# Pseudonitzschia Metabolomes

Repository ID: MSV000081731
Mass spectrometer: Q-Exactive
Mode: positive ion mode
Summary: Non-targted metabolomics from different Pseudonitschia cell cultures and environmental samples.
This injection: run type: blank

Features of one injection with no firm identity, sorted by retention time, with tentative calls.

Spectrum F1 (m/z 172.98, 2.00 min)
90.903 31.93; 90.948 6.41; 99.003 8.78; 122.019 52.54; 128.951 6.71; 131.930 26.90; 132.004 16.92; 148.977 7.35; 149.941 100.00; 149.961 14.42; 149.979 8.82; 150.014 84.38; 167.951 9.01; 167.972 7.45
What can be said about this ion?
Likely inorganic or metal-containing ion.

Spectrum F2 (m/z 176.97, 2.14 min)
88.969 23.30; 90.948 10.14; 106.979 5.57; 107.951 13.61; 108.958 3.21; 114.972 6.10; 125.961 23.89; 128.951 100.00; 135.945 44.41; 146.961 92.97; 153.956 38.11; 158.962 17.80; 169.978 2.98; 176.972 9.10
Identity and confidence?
Likely inorganic or metal-containing ion.

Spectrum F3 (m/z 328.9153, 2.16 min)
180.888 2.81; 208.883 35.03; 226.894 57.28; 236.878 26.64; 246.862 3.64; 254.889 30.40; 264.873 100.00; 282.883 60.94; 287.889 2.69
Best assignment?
Likely inorganic or metal-containing ion.

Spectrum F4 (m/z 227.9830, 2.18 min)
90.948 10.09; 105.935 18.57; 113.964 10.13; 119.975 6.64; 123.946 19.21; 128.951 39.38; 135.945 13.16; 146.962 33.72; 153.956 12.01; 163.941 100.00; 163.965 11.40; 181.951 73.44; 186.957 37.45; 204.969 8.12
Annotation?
Likely inorganic or metal-containing ion.

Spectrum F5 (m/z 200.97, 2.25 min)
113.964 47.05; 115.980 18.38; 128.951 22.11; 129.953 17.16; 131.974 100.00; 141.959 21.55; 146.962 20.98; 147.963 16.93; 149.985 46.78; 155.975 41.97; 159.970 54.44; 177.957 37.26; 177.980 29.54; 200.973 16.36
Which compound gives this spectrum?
Likely inorganic or metal-containing ion.

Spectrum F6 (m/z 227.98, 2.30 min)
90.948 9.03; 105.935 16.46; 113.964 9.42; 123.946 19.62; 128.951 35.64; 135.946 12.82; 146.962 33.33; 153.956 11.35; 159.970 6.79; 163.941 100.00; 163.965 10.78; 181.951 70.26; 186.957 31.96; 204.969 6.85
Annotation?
Likely inorganic or metal-containing ion.

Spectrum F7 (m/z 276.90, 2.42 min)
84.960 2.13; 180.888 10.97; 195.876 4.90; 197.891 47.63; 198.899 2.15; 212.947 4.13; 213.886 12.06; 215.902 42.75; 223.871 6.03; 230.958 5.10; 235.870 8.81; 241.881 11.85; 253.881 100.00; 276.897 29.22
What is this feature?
Likely inorganic or metal-containing ion.

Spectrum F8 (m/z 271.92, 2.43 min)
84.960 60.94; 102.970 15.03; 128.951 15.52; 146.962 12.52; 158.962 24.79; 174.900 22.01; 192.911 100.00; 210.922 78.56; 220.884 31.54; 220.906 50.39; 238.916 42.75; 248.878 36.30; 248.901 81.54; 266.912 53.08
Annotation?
Likely inorganic or metal-containing ion.
